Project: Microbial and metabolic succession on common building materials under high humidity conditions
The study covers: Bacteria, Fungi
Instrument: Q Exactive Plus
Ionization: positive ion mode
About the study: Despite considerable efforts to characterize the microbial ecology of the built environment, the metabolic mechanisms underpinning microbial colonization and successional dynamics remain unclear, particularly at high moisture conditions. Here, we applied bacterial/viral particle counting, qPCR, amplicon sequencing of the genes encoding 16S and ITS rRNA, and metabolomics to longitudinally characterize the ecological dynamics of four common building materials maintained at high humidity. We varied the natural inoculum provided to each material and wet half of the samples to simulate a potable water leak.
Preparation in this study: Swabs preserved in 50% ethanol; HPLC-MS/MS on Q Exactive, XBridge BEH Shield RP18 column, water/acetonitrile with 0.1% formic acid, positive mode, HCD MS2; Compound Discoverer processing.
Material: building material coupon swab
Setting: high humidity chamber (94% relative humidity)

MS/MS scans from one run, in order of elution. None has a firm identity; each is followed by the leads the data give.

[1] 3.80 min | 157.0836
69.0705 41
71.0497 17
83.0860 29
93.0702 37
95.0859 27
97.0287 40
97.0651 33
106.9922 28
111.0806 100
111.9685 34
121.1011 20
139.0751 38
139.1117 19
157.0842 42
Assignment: Tentative composition C6H14NaO3+. A better scan would help confirm this.

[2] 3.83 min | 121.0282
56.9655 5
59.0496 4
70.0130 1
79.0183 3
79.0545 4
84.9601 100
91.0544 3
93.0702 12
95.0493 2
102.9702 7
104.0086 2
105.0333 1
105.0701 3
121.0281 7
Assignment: Tentative composition C7H5O2+. A better scan would help confirm this. Some main peaks are unassigned, so the spectrum may be mixed.

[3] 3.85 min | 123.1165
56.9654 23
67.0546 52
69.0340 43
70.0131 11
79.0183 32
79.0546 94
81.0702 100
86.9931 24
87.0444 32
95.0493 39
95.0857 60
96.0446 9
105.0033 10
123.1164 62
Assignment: Tentative composition C9H15+.
Assigned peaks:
  123.1164 C9H15+ precursor
  95.0857 C7H11+ loss of C2H4
  81.0702 C6H9+ loss of C3H6
  79.0546 C6H7+ loss of C3H8
  67.0546 C5H7+ loss of C4H8

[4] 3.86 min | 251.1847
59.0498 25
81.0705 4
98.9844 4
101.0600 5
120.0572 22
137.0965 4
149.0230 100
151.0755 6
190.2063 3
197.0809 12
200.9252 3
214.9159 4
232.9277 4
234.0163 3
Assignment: No annotation.

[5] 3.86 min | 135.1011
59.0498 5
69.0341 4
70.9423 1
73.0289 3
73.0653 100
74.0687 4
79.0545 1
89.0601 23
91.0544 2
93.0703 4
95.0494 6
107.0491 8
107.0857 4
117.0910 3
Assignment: Likely 2-(2-Ethoxyethoxy)ethanol, CCOCCOCCO (C6H14O3, [M+H]+).
Structure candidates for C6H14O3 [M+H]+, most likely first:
  2-(2-Ethoxyethoxy)ethanol, CCOCCOCCO 79%
  none of these 21%
Assigned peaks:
  89.0601 C4H9O2+ loss of C2H6O
  73.0653 C4H9O+ from *CCOCC
  69.0341 C4H5O+ loss of C2H10O2
  59.0498 C3H7O+ loss of C3H8O2

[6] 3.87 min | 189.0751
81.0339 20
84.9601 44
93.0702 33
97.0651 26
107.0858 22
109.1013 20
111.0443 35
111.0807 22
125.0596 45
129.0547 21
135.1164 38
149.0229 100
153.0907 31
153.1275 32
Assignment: Tentative composition C8H13O5+.

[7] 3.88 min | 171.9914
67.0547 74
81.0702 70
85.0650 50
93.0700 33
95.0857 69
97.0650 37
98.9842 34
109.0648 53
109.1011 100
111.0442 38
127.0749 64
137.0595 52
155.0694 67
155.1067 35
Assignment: Not annotated.

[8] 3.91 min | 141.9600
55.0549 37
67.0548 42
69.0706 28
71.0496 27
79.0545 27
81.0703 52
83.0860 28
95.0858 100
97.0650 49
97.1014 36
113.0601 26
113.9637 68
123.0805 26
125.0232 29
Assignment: Unknown.

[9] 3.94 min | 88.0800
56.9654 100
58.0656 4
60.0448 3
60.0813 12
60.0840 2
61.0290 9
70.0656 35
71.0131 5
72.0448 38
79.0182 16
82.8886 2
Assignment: No confident match or formula.

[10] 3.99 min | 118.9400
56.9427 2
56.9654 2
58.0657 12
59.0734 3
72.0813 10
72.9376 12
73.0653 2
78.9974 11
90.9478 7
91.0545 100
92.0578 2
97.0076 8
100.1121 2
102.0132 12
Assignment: Not annotated.

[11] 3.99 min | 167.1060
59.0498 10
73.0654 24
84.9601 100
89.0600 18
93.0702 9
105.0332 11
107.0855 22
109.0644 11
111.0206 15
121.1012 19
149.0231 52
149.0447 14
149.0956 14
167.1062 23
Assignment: Ion C10H15O2+, likely [M+H]+ of C10H14O2; structure open. Some main peaks are unassigned, so the spectrum may be mixed.

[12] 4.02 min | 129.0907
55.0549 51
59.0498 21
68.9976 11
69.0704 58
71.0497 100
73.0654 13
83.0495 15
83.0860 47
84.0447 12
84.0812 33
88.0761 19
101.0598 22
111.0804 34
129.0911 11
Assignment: Precursor loses H2O to 111.0804, C2H4 to 101.0598, CH2O2 to 83.0860, C2H4O2 to 69.0704. By mass alone: 111.0804 C7H11O+, 101.0598 C5H9O2+, 88.0761 C4H10NO+, 84.0812 C5H10N+, 84.0447 C4H6NO+, 83.0860 C6H11+, 83.0495 C5H7O+, 73.0654 C4H9O+, 71.0497 C4H7O+, 69.0704 C5H9+. Often a marker: 84.0812 (lysine or pipecolate immonium); isomers are possible.

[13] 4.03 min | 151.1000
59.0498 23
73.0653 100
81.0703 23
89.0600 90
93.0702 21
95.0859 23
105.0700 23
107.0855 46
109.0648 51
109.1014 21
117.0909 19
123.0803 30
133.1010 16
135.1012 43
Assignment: By mass alone: 123.0803 C8H11O+, 109.1014 C8H13+, 109.0648 C7H9O+, 107.0855 C8H11+, 105.0700 C8H9+, 95.0859 C7H11+, 93.0702 C7H9+, 81.0703 C6H9+.

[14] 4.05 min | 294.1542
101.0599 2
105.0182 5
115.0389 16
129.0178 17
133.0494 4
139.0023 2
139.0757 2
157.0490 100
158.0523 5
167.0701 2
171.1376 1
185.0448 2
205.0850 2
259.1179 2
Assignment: Likely Triethyl citrate, CCOC(=O)CC(O)(CC(=O)OCC)C(=O)OCC (C12H20O7, [M+NH4]+).
Structure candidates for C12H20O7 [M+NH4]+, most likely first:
  Triethyl citrate, CCOC(=O)CC(O)(CC(=O)OCC)C(=O)OCC 87%
  none of these 13%
Assigned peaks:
  157.0490 C7H9O4+
  133.0494 C5H9O4+
  129.0178 C5H5O4+
  115.0389 C5H7O3+
  105.0182 C3H5O4+

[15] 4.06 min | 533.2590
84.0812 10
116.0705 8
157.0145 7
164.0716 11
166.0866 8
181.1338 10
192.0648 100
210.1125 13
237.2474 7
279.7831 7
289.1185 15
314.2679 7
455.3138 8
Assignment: By mass alone: 166.0866 C9H12NO2+, 116.0705 C5H10NO2+, 84.0812 C5H10N+.
